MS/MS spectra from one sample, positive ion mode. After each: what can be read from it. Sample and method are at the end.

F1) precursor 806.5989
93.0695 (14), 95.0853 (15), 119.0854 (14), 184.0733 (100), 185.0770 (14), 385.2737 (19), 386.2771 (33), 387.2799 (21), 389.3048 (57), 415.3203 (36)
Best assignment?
Fragments with one fitting formula: 119.0854 C9H11+, 95.0853 C7H11+, 93.0695 C7H9+. Eluted at 60.6 min.

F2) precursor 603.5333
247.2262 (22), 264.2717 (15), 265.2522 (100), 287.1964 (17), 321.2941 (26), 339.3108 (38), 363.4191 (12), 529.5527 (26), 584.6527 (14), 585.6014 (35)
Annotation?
Ion formula probably C39H71O4+. Eluted at 61.7 min.

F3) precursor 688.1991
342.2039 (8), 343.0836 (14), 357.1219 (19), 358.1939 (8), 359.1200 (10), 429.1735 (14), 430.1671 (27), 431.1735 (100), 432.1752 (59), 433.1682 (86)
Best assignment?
Ranked ion formulas (unconfirmed): C34H35NNaO13+ 0.11. Eluted at 61.3 min.

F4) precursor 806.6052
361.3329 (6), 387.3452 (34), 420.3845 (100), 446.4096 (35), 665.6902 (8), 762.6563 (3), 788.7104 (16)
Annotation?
Tentatively the lipid PE 42:4 (C47H86NO8P, [M+H-H2O]+). Eluted at 61.6 min.
Assigned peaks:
- 420.3845 C27H50NO2+
- 387.3452 C23H47O4+

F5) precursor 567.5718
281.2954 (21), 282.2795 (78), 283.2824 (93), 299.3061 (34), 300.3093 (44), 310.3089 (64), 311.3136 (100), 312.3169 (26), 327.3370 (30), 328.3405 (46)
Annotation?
Composition C36H73N2O2+; not identified further. The selected precursor is its M+2 isotope peak. Eluted at 60.3 min.

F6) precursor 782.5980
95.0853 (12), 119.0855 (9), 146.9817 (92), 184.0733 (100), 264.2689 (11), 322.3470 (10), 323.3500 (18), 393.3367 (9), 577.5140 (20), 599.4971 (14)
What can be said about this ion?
Fragments with one fitting formula: 119.0855 C9H11+, 95.0853 C7H11+. Eluted at 61.2 min.

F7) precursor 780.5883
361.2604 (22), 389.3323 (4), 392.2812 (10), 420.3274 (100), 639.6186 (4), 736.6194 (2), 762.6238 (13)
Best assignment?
Ion formula probably C45H83NO7P+. This scan alone may not settle the call. Eluted at 61.6 min.
Assigned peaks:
- 420.3274 C29H42NO+
- 392.2812 C23H38NO4+
- 361.2604 C22H35NO3+•

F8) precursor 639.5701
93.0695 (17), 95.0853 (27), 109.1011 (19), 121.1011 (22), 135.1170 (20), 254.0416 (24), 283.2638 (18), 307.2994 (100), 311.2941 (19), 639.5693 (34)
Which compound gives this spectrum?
Ion formula probably C43H75O3+. Eluted at 60.5 min.
Assigned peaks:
- 639.5693 precursor
- 311.2941 C20H39O2+
- 307.2994 C21H39O+
- 283.2638 C18H35O2+
- 135.1170 C10H15+
- 121.1011 C9H13+
- 109.1011 C8H13+
- 95.0853 C7H11+
- 93.0695 C7H9+

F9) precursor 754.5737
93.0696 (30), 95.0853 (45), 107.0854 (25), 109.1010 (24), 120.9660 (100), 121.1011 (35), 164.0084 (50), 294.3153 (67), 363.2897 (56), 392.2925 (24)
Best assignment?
Composition C43H81NO7P+; not identified further. Class: Glycerophospholipids. Eluted at 60.6 min.
Assigned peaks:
- 392.2925 C20H43NO4P+
- 363.2897 C23H39O3+
- 294.3153 C20H40N+
- 121.1011 C9H13+
- 109.1010 C8H13+
- 107.0854 C8H11+
- 95.0853 C7H11+
- 93.0696 C7H9+

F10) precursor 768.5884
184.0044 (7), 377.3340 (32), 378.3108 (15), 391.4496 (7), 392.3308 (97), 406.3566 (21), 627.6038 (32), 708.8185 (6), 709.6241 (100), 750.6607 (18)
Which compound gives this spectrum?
Ion formula probably C44H83NO7P+. Eluted at 61.1 min.

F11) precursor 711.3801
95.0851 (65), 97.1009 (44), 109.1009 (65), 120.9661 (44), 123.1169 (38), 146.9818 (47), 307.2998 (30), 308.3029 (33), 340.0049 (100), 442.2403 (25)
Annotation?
Fragments with one fitting formula: 123.1169 C9H15+, 109.1009 C8H13+, 97.1009 C7H13+, 95.0851 C7H11+. Eluted at 60.9 min.

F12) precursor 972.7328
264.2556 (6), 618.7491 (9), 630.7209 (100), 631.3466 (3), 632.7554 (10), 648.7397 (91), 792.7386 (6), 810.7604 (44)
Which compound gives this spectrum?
Composition C54H102NO13+; not identified further. This scan alone may not settle the call. Eluted at 61.7 min.

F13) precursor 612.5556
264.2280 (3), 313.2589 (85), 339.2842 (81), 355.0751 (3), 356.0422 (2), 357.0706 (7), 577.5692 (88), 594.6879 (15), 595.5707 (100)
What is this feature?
Ion formula probably C37H74NO5+. This scan alone may not settle the call. Some main peaks are unassigned, so the spectrum may be mixed. Eluted at 61.2 min.

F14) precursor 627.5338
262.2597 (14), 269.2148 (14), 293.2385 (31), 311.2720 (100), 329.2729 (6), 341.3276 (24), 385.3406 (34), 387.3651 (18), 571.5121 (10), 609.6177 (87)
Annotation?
Ion formula probably C41H71O4+. This scan alone may not settle the call. Eluted at 61.2 min.

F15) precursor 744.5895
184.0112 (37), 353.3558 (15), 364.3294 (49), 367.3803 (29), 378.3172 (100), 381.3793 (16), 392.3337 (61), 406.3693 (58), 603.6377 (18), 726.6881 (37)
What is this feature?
Ion formula probably C42H83NO7P+. This scan alone may not settle the call. Eluted at 61.9 min.

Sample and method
Organism or sample type: Homo sapiens
Instrument: LTQ Orbitrap Velos
Study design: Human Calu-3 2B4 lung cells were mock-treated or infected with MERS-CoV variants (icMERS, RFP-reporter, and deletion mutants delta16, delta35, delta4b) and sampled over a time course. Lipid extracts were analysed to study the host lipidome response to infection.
Sample metadata: method: lipidomics, positive mode; treatment: MERS-CoV delta4b mutant infection; time: 7 hours; material: Calu-3 2B4 cells
Study: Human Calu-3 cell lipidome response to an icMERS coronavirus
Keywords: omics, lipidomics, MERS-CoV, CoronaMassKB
